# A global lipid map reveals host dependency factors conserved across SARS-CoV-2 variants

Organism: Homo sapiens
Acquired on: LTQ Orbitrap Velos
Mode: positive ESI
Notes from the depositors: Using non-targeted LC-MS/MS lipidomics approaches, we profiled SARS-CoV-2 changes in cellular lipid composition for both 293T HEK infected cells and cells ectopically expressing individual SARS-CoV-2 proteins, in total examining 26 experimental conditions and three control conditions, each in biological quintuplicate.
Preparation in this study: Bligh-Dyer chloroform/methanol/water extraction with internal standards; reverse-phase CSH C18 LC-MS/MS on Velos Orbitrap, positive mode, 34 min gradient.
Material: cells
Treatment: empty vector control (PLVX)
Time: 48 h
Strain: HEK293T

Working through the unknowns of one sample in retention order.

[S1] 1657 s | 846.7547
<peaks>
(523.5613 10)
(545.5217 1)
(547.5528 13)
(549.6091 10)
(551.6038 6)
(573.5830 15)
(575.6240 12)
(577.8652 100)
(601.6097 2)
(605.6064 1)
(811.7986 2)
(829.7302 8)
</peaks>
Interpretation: Ion formula probably C53H100NO6+. This scan alone may not settle the call. Some main peaks are unassigned, so the spectrum may be mixed.

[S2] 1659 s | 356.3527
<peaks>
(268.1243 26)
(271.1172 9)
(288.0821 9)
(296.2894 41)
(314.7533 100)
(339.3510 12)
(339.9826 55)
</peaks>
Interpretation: Likely formula C22H45NO2 ([M+H]+, ion C22H46NO2+). Some main peaks are unassigned, so the spectrum may be mixed.

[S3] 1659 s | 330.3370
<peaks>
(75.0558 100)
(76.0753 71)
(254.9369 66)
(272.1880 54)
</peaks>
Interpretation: The ion is C20H44NO2+. Some main peaks are unassigned, so the spectrum may be mixed.

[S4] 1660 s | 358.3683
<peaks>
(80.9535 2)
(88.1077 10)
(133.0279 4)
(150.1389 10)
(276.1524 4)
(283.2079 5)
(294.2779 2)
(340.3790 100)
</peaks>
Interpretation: Ion formula probably C22H48NO2+.

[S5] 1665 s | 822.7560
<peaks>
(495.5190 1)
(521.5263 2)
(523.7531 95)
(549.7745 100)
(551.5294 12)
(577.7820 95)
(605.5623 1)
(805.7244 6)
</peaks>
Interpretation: Ion formula probably C51H100NO6+. Some main peaks are unassigned, so the spectrum may be mixed.

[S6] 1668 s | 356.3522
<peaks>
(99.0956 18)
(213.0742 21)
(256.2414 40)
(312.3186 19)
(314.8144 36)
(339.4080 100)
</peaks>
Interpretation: The ion is C22H46NO2+. Some main peaks are unassigned, so the spectrum may be mixed.

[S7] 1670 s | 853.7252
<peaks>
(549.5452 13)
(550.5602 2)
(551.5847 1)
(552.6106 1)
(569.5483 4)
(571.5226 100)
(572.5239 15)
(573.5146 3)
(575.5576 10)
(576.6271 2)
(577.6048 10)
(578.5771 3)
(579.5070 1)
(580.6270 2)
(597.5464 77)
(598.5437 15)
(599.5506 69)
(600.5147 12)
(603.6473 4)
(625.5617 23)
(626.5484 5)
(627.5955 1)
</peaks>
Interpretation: The ion is C53H98NaO6+. This scan alone may not settle the call.

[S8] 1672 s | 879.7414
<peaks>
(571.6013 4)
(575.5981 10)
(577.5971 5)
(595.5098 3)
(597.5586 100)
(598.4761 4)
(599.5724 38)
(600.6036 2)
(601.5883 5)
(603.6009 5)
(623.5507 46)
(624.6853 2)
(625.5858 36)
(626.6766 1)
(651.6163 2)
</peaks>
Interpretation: Likely formula C55H100O6 ([M+Na]+, ion C55H100NaO6+). Class: Glycerolipids. This scan alone may not settle the call. Estimated probability 0.91.
Annotated peaks: 597.5586: C39H74NaO2+; 599.5724: C39H76NaO2+; 601.5883: C39H78NaO2+

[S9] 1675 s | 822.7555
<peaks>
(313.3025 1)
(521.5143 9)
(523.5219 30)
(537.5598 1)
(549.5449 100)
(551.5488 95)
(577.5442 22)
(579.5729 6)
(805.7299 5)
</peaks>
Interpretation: Ion formula probably C51H100NO6+. This scan alone may not settle the call.

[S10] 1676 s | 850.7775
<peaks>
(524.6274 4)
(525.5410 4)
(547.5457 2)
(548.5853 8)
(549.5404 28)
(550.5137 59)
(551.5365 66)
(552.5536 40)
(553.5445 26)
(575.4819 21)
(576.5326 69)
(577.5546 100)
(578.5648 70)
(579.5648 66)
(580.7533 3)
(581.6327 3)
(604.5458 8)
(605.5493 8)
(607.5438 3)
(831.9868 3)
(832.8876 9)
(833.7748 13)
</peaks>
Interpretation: Ion formula probably C53H102NO6+. What was isolated is the M+2 isotope of that ion.

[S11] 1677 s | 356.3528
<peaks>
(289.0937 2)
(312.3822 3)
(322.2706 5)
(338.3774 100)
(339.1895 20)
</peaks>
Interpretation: The ion is C22H46NO2+. Some main peaks are unassigned, so the spectrum may be mixed.

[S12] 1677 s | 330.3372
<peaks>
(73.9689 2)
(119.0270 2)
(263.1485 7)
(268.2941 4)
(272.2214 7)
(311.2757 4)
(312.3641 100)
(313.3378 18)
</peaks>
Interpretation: Ion formula probably C20H44NO2+. Some main peaks are unassigned, so the spectrum may be mixed.

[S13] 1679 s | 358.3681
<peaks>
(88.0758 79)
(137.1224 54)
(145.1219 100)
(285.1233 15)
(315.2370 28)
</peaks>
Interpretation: The ion is C22H48NO2+. Estimated probability 1.00.
Annotated peaks: 88.0758: C4H10NO+; 145.1219: C8H17O2+
Chance of each structure for C22H44O2 [M+NH4]+: behenic-acid, CCCCCCCCCCCCCCCCCCCCCC(=O)O (30%); tetradecan-2-yl octanoate, CCCCCCCCCCCCC(C)OC(=O)CCCCCCC (10%); something else (60%)

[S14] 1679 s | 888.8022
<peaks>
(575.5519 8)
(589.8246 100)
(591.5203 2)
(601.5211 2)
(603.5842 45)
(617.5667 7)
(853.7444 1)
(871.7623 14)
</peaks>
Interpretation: The ion is C56H106NO6+. This scan alone may not settle the call. Some main peaks are unassigned, so the spectrum may be mixed.

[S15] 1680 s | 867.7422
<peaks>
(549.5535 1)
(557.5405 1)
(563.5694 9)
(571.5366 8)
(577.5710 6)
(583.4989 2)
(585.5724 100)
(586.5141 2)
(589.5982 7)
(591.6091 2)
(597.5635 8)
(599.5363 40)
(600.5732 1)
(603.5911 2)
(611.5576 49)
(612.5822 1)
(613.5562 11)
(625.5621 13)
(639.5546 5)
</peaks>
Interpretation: The ion is C54H100NaO6+. This scan alone may not settle the call.

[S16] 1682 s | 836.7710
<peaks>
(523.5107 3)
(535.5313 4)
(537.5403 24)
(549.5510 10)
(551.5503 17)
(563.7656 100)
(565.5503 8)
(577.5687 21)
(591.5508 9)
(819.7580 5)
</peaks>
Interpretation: Ion formula probably C52H102NO6+. This scan alone may not settle the call.

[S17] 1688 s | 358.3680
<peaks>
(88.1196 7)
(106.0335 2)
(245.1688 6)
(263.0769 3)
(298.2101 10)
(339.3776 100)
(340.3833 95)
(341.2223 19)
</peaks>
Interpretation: Ion formula probably C22H48NO2+. Some main peaks are unassigned, so the spectrum may be mixed.

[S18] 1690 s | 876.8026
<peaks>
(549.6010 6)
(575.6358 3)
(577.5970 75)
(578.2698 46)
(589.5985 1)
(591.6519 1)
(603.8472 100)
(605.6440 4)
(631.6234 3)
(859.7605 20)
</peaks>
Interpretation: Ion formula probably C55H106NO6+. Some main peaks are unassigned, so the spectrum may be mixed.

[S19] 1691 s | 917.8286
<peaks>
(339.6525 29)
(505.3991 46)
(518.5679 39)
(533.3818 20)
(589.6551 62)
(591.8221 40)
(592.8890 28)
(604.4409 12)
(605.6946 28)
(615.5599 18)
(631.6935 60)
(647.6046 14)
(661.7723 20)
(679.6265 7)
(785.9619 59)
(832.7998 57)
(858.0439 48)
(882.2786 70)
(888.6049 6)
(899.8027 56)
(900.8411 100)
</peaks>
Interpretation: Ion formula probably C57H109N2O6+. This ion alone may not settle the call.

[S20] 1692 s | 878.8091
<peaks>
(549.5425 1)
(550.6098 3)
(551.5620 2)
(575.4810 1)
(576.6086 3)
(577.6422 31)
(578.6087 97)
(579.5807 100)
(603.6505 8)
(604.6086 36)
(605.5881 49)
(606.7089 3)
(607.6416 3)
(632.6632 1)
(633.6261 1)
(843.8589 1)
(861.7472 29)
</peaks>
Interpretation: Ion formula probably C55H106NO6+. What was isolated is the M+2 isotope of that ion.

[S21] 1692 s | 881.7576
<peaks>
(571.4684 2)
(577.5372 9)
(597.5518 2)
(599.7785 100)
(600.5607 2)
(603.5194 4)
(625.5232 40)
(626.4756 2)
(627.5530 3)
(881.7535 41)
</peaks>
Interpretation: The ion is C55H102NaO6+. This scan alone may not settle the call. Some main peaks are unassigned, so the spectrum may be mixed.

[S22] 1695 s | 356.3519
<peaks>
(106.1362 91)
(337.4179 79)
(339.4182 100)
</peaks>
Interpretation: Ion formula probably C22H46NO2+.
